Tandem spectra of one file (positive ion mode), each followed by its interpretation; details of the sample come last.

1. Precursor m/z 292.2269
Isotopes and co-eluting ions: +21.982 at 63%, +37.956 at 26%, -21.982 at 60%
peak 84.0806 I=10000 = C5H10N+
peak 98.0963 I=7593 = C6H12N+ (C12H18O2 lost)
peak 109.0758 I=9282
peak 182.0642 I=8003
Annotation?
Ion formula probably C18H30NO2+. Estimated probability 0.71. Eluted at 0.8 min. Collision energy 50.

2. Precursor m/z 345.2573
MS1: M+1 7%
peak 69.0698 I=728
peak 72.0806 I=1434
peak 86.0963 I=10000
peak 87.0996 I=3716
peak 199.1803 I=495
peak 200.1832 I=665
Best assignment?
Tentatively Leu-Ile-Val, CCC(C)C(NC(=O)C(N)CC(C)C)C(=O)NC(C(=O)O)C(C)C or a related isomer (C17H33N3O4, [M+H]+). What was isolated is the M+1 isotope of that ion. Estimated probability 0.51. Eluted at 0.9 min. Collision energy 50.

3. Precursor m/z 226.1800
peak 69.0698 I=2773 = C5H9+ (C8H15NO2 lost)
peak 70.0652 I=7007 = C4H8N+ (C9H16O2 lost)
peak 84.0810 I=2512 = C5H10N+ (C8H14O2 lost)
peak 86.0964 I=10000 = C5H12N+ (C8H12O2 lost)
peak 103.0399 I=1515
peak 125.0704 I=2893
peak 148.9314 I=1760
peak 209.1287 I=4968
Identity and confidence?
Ion formula C13H24NO2+; adduct and structure open. This scan alone may not settle the call. Estimated probability 0.98. The spectrum may be mixed. Eluted at 0.8 min. Collision energy 50.

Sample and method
Species: Escherichia coli
Mass spectrometer: Thermo Orbitrap Exploris 240
Strain: clinical isolate
Material: culture supernatant
Time: 0 h
Dose: 4x MIC
Title: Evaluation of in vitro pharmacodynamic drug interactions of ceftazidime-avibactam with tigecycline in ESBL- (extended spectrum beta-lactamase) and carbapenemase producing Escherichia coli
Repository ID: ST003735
